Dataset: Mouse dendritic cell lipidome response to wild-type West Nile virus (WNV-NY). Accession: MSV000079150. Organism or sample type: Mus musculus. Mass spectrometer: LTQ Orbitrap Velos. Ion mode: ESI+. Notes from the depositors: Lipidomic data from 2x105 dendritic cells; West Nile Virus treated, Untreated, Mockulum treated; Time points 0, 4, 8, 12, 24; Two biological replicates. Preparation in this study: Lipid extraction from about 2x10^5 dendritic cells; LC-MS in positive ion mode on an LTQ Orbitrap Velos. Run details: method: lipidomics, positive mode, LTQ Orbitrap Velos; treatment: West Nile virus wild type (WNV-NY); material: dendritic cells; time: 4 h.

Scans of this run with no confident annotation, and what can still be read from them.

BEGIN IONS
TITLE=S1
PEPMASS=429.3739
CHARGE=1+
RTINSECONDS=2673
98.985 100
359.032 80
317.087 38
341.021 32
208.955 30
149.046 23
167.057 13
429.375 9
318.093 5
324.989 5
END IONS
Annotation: Likely siloxane background ion.

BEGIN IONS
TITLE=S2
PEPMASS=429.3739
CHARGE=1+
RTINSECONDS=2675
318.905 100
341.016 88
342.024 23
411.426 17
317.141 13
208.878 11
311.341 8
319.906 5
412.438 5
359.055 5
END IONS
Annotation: Likely siloxane background ion. This scan alone may not settle the call.

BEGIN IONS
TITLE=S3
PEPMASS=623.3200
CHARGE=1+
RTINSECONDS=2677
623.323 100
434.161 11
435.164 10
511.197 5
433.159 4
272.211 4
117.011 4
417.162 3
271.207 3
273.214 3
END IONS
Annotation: Tentative composition C33H51O7P2+. The selected precursor is its M+2 isotope peak.

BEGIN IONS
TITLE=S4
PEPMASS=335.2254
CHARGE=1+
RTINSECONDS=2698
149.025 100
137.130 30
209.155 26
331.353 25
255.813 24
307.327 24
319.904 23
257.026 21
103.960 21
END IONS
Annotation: Tentative composition C20H31O4+.

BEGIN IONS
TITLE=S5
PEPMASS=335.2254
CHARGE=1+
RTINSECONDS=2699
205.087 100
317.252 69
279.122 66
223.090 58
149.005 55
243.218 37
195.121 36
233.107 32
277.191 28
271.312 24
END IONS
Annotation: Tentative composition C20H31O4+. This scan alone may not settle the call. Much of the strong signal is not assigned to this ion.

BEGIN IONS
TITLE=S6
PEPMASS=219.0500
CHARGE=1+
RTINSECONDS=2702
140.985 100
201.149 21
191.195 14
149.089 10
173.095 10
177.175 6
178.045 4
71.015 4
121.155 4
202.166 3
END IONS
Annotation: Ion formula C12H11O2S+; adduct and structure open. This scan alone may not settle the call. Much of the strong signal is not assigned to this ion.

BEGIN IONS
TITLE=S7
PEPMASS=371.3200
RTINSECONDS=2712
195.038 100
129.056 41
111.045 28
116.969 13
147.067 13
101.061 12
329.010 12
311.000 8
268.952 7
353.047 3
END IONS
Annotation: Ion formula C22H43O4+; adduct and structure open. Much of the strong signal is not assigned to this ion.

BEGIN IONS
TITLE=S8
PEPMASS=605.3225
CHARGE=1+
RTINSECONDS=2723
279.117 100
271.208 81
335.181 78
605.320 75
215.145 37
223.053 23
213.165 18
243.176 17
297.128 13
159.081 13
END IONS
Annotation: [M+H]+ of C33H50O6P2; probably Bis (2,4-di-tert-butylphenyl) pentaerythritol diphosphite, CC(C)(C)c1ccc(OP2OCC3(CO2)COP(Oc2ccc(C(C)(C)C)cc2C(C)(C)C)OC3)c(C(C)(C)C)c1 or a near isomer. Likely class: Benzene and substituted derivatives.
Fragment ions: m/z 159.081 C11H11O+ | m/z 213.165 C16H21+ | m/z 215.145 C15H19O+ | m/z 223.053 C11H12O3P+ | m/z 243.176 C17H23O+ | m/z 271.208 C19H27O+ | m/z 279.117 C15H20O3P+ | m/z 335.181 C19H28O3P+ | m/z 605.320 C33H51O6P2+ precursor
Chance of each structure for C33H50O6P2 [M+H]+: Bis (2,4-di-tert-butylphenyl) pentaerythritol diphosphite, CC(C)(C)c1ccc(OP2OCC3(CO2)COP(Oc2ccc(C(C)(C)C)cc2C(C)(C)C)OC3)c(C(C)(C)C)c1: 40% | none of these: 60%

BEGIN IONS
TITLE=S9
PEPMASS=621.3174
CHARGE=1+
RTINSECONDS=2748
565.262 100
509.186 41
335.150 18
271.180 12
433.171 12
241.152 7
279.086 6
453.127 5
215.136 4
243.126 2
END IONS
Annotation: Ion formula C33H51O7P2+; adduct and structure open. This scan alone may not settle the call.

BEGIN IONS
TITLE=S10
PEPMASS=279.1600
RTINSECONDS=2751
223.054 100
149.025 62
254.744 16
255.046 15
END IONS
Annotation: Tentative composition C16H23O4+. This scan alone may not settle the call.

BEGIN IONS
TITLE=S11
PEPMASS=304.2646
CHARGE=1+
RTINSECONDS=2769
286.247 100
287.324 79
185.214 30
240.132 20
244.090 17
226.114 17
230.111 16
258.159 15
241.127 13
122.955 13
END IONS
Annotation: Tentative composition C18H35NNaO+. Another ion of the same compound would help confirm this. Much of the strong signal is not assigned to this ion.

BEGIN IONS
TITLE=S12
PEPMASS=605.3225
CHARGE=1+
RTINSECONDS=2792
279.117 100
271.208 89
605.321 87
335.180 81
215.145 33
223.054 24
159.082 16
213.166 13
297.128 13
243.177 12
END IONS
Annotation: [M+H]+ of C33H50O6P2; probably Bis (2,4-di-tert-butylphenyl) pentaerythritol diphosphite, CC(C)(C)c1ccc(OP2OCC3(CO2)COP(Oc2ccc(C(C)(C)C)cc2C(C)(C)C)OC3)c(C(C)(C)C)c1 or a near isomer. Likely class: Benzene and substituted derivatives.
Fragment ions: m/z 159.082 C11H11O+ | m/z 213.166 C16H21+ | m/z 215.145 C15H19O+ | m/z 223.054 C11H12O3P+ | m/z 243.177 C17H23O+ | m/z 271.208 C19H27O+ | m/z 279.117 C15H20O3P+ | m/z 335.180 C19H28O3P+ | m/z 605.321 C33H51O6P2+ precursor
Chance of each structure for C33H50O6P2 [M+H]+: Bis (2,4-di-tert-butylphenyl) pentaerythritol diphosphite, CC(C)(C)c1ccc(OP2OCC3(CO2)COP(Oc2ccc(C(C)(C)C)cc2C(C)(C)C)OC3)c(C(C)(C)C)c1: 41% | none of these: 59%

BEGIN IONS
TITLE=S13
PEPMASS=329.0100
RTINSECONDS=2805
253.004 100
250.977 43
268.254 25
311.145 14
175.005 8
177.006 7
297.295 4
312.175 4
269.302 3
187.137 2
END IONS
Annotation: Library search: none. Tentative formulas, best first: C11H9N2O8S+ (score 0.12, explains 39%).

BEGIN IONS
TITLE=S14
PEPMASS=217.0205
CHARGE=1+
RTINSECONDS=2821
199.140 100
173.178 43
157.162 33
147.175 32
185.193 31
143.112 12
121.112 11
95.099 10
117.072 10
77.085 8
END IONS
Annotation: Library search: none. No confident formula.

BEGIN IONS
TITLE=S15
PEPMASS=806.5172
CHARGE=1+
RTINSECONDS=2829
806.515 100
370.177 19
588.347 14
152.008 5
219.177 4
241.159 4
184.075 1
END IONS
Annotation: [M+Na]+ of C48H69N3O6; a weak lead is CC(C)Cc1cc(Cn2c(=O)n(Cc3cc(CC(C)C)c(O)c(C(C)(C)C)c3)c(=O)n(Cc3cc(CC(C)C)c(O)c(C(C)(C)C)c3)c2=O)cc(C(C)(C)C)c1O or something close to it.
Fragment ions: m/z 152.008 C3H3N3NaO3+ | m/z 184.075 C10H11NNaO+ | m/z 219.177 C15H23O+ | m/z 241.159 C15H22NaO+ | m/z 370.177 C18H25N3NaO4+ | m/z 806.515 C48H69N3NaO6+ precursor
Chance of each structure for C48H69N3O6 [M+Na]+: Irganox 3114, CC(C)(C)c1cc(Cn2c(=O)n(Cc3cc(C(C)(C)C)c(O)c(C(C)(C)C)c3)c(=O)n(Cc3cc(C(C)(C)C)c(O)c(C(C)(C)C)c3)c2=O)cc(C(C)(C)C)c1O: 30% | CC(C)Cc1cc(Cn2c(=O)n(Cc3cc(CC(C)C)c(O)c(C(C)(C)C)c3)c(=O)n(Cc3cc(CC(C)C)c(O)c(C(C)(C)C)c3)c2=O)cc(C(C)(C)C)c1O: 3% | none of these: 67%
